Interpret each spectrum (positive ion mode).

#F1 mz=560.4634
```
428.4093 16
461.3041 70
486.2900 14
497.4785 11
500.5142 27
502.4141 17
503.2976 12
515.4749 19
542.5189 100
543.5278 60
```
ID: Best ion formula, uncertain: C35H62NO4+. This scan alone may not settle the call. Some main peaks are unassigned, so the spectrum may be mixed. Observed at 87.4 min.

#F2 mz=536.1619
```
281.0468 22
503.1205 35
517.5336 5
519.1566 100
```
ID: Likely siloxane background ion. This scan alone may not settle the call. Confidence 0.93. Observed at 88.7 min.

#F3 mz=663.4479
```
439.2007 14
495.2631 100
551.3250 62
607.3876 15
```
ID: Likely Tris(2,4-di-tert-butylphenyl)phosphate, CC(C)(C)c1ccc(OP(=O)(Oc2ccc(C(C)(C)C)cc2C(C)(C)C)Oc2ccc(C(C)(C)C)cc2C(C)(C)C)c(C(C)(C)C)c1 (C42H63O4P, [M+H]+). Class: Organic phosphoric acids and derivatives. Confidence 0.80. Observed at 86.7 min.
Chance of each structure for C42H63O4P [M+H]+: Tris(2,4-di-tert-butylphenyl)phosphate, CC(C)(C)c1ccc(OP(=O)(Oc2ccc(C(C)(C)C)cc2C(C)(C)C)Oc2ccc(C(C)(C)C)cc2C(C)(C)C)c(C(C)(C)C)c1, p=80%; tris(3,5-ditert-butylphenyl) phosphate, CC(C)(C)c1cc(OP(=O)(Oc2cc(C(C)(C)C)cc(C(C)(C)C)c2)Oc2cc(C(C)(C)C)cc(C(C)(C)C)c2)cc(C(C)(C)C)c1, p=4%; something else, p=16%
Peak assignments: 439.2007 = C26H32O4P+; 495.2631 = C30H40O4P+; 551.3250 = C34H48O4P+; 607.3876 = C38H56O4P+

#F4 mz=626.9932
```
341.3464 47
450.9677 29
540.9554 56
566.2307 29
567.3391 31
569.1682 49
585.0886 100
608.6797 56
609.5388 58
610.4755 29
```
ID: Likely inorganic or metal-containing ion. This scan alone may not settle the call. Confidence 0.78. Observed at 88.3 min.

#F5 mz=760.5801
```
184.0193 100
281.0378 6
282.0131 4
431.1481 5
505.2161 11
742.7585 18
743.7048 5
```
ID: Best ion formula, uncertain: C42H83NO8P+. Some main peaks are unassigned, so the spectrum may be mixed. Observed at 86.5 min.

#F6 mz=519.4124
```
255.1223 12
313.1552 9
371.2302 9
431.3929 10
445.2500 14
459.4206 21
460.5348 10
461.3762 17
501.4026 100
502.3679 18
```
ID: Best ion formula, uncertain: C31H55N2O4+. Confidence 0.76. Observed at 87.2 min.
Peak assignments: 501.4026 = C31H53N2O3+

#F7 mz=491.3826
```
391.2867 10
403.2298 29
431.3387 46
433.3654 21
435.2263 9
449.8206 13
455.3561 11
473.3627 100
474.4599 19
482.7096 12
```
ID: Best ion formula, uncertain: C29H51N2O4+. This scan alone may not settle the call. Observed at 88.3 min.

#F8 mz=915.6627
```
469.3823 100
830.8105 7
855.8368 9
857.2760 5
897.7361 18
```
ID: Best ion formula, uncertain: C56H92NaO8+. Confidence 0.54. Observed at 87.4 min.

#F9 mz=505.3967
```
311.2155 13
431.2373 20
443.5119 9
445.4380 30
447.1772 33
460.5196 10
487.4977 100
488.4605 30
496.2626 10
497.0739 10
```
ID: Best ion formula, uncertain: C30H53N2O4+. This scan alone may not settle the call. Some main peaks are unassigned, so the spectrum may be mixed. Observed at 87.8 min.

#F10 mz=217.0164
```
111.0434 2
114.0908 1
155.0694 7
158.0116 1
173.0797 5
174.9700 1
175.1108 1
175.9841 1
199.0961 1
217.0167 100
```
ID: Losses from the precursor: C3H6 to 174.9700. By mass alone: 111.0434 C6H7O2+. No formula scored well. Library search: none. Observed at 86.5 min.

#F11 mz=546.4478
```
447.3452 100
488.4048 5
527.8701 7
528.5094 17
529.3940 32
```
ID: Best ion formula, uncertain: C34H60NO4+. This scan alone may not settle the call. Confidence 0.78. Observed at 87.4 min.
Peak assignments: 447.3452 = C28H47O4+

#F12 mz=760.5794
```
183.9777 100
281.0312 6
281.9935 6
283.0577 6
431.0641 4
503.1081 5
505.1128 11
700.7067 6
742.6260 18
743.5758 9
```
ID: A weak lead: PC 34:1, C42H82NO8P, [M+H]+. Confidence 0.58. Observed at 88.7 min.

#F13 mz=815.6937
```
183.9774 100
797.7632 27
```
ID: Best ion formula, uncertain: C47H96N2O6P+. Some main peaks are unassigned, so the spectrum may be mixed. Observed at 86.4 min.

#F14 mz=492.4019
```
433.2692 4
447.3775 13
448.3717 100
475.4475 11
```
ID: Best ion formula, uncertain: C30H54NO4+. This scan alone may not settle the call. Some main peaks are unassigned, so the spectrum may be mixed. Observed at 88.1 min.

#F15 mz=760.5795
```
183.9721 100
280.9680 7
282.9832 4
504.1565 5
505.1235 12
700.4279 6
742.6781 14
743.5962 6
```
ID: Best ion formula, uncertain: C42H83NO8P+. This scan alone may not settle the call. Some main peaks are unassigned, so the spectrum may be mixed. Observed at 87.6 min.

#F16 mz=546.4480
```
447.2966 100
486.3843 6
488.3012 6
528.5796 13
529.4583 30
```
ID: Best ion formula, uncertain: C34H60NO4+. This scan alone may not settle the call. Some main peaks are unassigned, so the spectrum may be mixed. Observed at 88.5 min.

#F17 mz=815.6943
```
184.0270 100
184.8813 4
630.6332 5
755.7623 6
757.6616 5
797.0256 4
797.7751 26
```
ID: A weak lead: SM 42:1;O2, C47H96N2O6P, [M]+. This scan alone may not settle the call. Confidence 0.63. Observed at 88.6 min.
Peak assignments: 184.0270 = C8H9O3P+•

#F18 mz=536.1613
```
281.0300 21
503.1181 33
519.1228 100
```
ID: Likely siloxane background ion. This scan alone may not settle the call. Confidence 0.93. Observed at 87.3 min.

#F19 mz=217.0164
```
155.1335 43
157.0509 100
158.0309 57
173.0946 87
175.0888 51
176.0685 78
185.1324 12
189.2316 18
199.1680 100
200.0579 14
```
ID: No formula scored well. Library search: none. Observed at 87.7 min.

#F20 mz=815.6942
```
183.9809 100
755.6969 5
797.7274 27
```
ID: Best ion formula, uncertain: C47H96N2O6P+. Observed at 87.5 min.

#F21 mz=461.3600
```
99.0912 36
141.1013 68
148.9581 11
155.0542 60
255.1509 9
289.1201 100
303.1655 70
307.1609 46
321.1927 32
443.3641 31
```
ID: Best ion formula, uncertain: C29H49O4+. This scan alone may not settle the call. Some main peaks are unassigned, so the spectrum may be mixed. Observed at 88.5 min.

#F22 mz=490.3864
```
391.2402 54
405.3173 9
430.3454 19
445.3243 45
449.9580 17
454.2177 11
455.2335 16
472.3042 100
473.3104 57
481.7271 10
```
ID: Best ion formula, uncertain: C30H52NO4+. Some main peaks are unassigned, so the spectrum may be mixed. Observed at 87.3 min.

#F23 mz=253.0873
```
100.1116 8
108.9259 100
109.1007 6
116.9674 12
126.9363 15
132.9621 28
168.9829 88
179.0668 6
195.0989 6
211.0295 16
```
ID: By mass alone: 109.1007 C8H13+. No formula scored well. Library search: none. Observed at 87.6 min.

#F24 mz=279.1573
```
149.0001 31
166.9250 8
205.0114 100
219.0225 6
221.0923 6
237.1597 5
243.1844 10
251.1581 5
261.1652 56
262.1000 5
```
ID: Composition C16H23O4+; not identified further. This scan alone may not settle the call. Some main peaks are unassigned, so the spectrum may be mixed. Observed at 87.1 min.

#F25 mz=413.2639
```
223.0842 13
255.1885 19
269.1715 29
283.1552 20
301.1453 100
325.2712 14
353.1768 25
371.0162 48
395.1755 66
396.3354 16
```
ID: Best ion formula, uncertain: C24H38NaO4+. Observed at 87.0 min.

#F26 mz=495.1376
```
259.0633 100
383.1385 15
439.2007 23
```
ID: Ranked ion formulas (unconfirmed): C20H28N2NaO9S+ (score 0.32, explains 80%). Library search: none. Observed at 88.0 min.

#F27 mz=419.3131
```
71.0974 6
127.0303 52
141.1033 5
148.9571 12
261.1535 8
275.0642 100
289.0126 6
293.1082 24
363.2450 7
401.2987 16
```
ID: Best ion formula, uncertain: C26H43O4+. This scan alone may not settle the call. Some main peaks are unassigned, so the spectrum may be mixed. Observed at 88.6 min.

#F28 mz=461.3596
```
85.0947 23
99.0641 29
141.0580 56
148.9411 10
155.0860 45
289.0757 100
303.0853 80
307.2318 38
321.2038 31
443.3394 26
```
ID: Composition C29H49O4+; not identified further. This scan alone may not settle the call. Some main peaks are unassigned, so the spectrum may be mixed. Observed at 87.5 min.

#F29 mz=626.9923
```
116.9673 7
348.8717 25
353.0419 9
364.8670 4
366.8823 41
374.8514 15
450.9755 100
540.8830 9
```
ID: Likely inorganic or metal-containing ion. Confidence 0.80. Observed at 87.1 min.

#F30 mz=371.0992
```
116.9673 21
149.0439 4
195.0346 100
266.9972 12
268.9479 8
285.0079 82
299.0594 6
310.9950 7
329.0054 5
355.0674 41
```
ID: Likely siloxane background ion. Confidence 0.95. Observed at 86.7 min.

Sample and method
Sample origin: Mus musculus
Mass spectrometer: LTQ Orbitrap Velos Pro
Sample: method: lipidomics LC-MS/MS positive mode, LTQ Orbitrap Velos Pro; time: 7 days; material: lung
Title: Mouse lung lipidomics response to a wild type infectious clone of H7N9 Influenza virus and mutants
